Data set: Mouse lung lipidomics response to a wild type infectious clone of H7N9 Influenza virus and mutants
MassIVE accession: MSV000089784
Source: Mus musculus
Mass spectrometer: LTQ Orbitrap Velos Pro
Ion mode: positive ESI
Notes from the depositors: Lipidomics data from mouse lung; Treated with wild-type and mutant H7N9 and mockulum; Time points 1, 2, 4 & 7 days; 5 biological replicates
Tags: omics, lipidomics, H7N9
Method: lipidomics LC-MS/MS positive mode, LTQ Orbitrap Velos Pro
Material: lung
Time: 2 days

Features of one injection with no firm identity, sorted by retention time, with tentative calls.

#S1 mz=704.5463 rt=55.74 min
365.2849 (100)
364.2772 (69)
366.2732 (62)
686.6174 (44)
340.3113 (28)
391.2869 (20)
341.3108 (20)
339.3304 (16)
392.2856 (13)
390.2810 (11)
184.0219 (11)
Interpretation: Tentative composition C39H77NO7P+. What was isolated is the M+2 isotope of that ion.

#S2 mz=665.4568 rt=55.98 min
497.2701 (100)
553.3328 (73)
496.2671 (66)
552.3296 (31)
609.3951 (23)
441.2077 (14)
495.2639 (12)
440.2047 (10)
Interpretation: Tentative composition C42H64O4P+. What was isolated is the M+2 isotope of that ion.

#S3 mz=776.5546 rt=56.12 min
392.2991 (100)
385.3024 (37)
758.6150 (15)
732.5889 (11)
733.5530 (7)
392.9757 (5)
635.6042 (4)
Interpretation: Composition C45H79NO7P+; not identified further. This scan alone may not settle the call.

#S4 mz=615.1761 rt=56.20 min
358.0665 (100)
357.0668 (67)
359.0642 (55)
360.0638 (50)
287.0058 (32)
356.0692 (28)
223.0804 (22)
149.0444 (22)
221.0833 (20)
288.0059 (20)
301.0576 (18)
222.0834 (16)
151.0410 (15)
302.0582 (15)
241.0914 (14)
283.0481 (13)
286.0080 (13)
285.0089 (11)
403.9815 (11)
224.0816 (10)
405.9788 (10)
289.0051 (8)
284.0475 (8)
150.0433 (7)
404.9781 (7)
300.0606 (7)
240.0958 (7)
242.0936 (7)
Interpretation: Formula candidates: C27H32N2NaO13+ (97% of fragment height). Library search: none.

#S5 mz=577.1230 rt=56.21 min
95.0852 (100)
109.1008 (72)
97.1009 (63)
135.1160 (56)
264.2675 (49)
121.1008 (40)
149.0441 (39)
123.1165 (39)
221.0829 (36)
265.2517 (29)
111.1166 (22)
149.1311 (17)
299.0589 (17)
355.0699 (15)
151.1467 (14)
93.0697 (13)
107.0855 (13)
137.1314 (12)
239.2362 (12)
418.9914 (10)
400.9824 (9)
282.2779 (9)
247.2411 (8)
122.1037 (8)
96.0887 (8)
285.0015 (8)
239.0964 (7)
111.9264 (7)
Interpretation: Reads as siloxane background ion. This scan alone may not settle the call.

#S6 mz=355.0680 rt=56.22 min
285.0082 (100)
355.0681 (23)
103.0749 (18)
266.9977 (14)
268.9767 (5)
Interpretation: Reads as siloxane background ion.

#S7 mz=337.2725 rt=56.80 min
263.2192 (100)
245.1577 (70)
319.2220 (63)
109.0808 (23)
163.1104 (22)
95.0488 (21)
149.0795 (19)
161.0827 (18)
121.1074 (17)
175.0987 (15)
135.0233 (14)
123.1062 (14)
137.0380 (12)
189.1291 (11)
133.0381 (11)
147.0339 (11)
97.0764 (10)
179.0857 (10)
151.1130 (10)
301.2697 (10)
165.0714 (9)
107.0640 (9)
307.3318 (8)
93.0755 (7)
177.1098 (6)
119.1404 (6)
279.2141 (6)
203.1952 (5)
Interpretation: Composition C21H37O3+; not identified further. This scan alone may not settle the call. Much of the strong signal is not assigned to this ion.

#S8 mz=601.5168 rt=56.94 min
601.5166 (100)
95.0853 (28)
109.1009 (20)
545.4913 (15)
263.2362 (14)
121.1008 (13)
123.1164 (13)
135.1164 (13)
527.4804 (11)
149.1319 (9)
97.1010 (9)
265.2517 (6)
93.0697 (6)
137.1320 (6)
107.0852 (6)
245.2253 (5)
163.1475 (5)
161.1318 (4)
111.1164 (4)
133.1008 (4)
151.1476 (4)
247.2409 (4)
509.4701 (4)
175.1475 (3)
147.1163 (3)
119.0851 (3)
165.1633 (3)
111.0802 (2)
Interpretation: Tentative composition C39H69O4+.
Assigned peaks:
- 601.5166: C39H69O4+ (precursor)
- 545.4913: C36H65O3+ loss of C3H4O
- 527.4804: C36H63O2+ loss of C3H6O2
- 509.4701: C36H61O+ loss of C3H8O3
- 265.2517: C18H33O+
- 263.2362: C18H31O+
- 247.2409: C18H31+
- 245.2253: C18H29+
- 175.1475: C13H19+
- 165.1633: C12H21+
- 163.1475: C12H19+
- 161.1318: C12H17+
- 151.1476: C11H19+
- 149.1319: C11H17+
- 147.1163: C11H15+
- 137.1320: C10H17+
- 135.1164: C10H15+
- 133.1008: C10H13+
- 123.1164: C9H15+
- 121.1008: C9H13+
- 119.0851: C9H11+
- 111.1164: C8H15+
- 111.0802: C7H11O+
- 109.1009: C8H13+
- 107.0852: C8H11+
- 97.1010: C7H13+
- 95.0853: C7H11+
- 93.0697: C7H9+

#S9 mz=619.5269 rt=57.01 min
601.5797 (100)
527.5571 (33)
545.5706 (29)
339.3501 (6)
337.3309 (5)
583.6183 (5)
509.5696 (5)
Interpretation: Reads as inorganic or metal-containing ion.

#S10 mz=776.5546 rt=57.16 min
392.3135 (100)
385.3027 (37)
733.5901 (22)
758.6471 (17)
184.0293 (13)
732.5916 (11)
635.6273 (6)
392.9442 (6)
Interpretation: Composition C45H79NO7P+; not identified further. Class: Glycerophospholipids. This scan alone may not settle the call.
Assigned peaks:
- 392.3135: C24H42NO3+

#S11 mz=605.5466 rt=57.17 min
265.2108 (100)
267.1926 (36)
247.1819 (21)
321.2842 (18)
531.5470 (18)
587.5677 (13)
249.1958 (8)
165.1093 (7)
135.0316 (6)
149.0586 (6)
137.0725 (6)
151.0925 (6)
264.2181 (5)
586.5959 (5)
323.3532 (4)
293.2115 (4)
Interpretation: Composition C39H73O4+; not identified further. This scan alone may not settle the call.

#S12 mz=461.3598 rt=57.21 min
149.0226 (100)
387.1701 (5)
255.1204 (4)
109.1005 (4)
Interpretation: C29H49O4+; most likely C29H48O4 as [M+H]+. No structure assigned. Class: Benzene and substituted derivatives.
Assigned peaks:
- 149.0226: C8H5O3+
- 109.1005: C8H13+
Candidates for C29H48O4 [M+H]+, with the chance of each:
- 1-O-decyl 2-O-undecyl benzene-1,2-dicarboxylate, CCCCCCCCCCCOC(=O)c1ccccc1C(=O)OCCCCCCCCCC, p=0.16
- 2-henicosoxycarbonylbenzoic acid, CCCCCCCCCCCCCCCCCCCCCOC(=O)c1ccccc1C(=O)O, p=0.10
- 2-O-heptan-2-yl 1-O-tetradecyl benzene-1,2-dicarboxylate, CCCCCCCCCCCCCCOC(=O)c1ccccc1C(=O)OC(C)CCCCC, p=0.03
- something else, p=0.71

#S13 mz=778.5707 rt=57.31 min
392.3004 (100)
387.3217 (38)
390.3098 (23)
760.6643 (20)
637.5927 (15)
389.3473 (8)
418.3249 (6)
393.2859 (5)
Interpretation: Composition C45H81NO7P+; not identified further. This scan alone may not settle the call.

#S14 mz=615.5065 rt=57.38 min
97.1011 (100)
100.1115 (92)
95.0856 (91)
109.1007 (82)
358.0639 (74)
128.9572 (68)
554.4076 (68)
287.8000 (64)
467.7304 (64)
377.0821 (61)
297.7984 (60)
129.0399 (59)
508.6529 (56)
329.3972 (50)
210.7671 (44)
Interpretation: Tentative composition C38H67N2O4+.

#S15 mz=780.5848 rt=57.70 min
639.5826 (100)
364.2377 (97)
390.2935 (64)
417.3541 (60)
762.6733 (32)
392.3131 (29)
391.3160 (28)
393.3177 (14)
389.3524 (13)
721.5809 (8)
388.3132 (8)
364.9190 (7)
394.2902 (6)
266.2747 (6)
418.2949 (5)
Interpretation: Tentative composition C45H83NO7P+. Class: Glycerophospholipids.
Assigned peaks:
- 639.5826: C40H80O3P+
- 418.2949: C25H40NO4+
- 392.3131: C24H42NO3+

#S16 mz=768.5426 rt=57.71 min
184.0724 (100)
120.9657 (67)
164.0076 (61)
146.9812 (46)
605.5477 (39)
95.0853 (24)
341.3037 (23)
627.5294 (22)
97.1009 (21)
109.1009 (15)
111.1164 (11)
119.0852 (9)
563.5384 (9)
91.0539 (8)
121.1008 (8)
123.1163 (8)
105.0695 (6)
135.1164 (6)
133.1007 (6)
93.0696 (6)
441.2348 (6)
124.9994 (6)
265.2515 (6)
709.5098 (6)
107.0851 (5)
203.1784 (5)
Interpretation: Low-mass fragments fit 135.1164 C10H15+, 133.1007 C10H13+, 123.1163 C9H15+, 121.1008 C9H13+, 119.0852 C9H11+, 111.1164 C8H15+, 109.1009 C8H13+, 105.0695 C8H9+, 97.1009 C7H13+, 95.0853 C7H11+, 93.0696 C7H9+, 91.0539 C7H7+. Formula: undetermined. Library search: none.

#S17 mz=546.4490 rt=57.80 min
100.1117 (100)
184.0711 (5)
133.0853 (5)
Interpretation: Low-mass fragments fit 100.1117 C6H14N+. Formula candidates: C34H60NO4+ (64% of fragment height). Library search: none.

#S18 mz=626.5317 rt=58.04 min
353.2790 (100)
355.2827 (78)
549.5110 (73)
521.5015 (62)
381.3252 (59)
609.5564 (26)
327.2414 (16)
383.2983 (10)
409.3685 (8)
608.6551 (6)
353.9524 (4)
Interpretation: Tentative composition C37H72NO6+.

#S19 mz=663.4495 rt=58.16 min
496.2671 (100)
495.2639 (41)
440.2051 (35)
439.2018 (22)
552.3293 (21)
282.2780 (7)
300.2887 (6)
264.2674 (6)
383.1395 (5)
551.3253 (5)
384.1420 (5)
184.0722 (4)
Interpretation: Tentatively Tris(2,4-di-tert-butylphenyl)phosphate, CC(C)(C)c1ccc(OP(=O)(Oc2ccc(C(C)(C)C)cc2C(C)(C)C)Oc2ccc(C(C)(C)C)cc2C(C)(C)C)c(C(C)(C)C)c1 (C42H63O4P, [M+H]+). Much of the strong signal is not assigned to this ion.
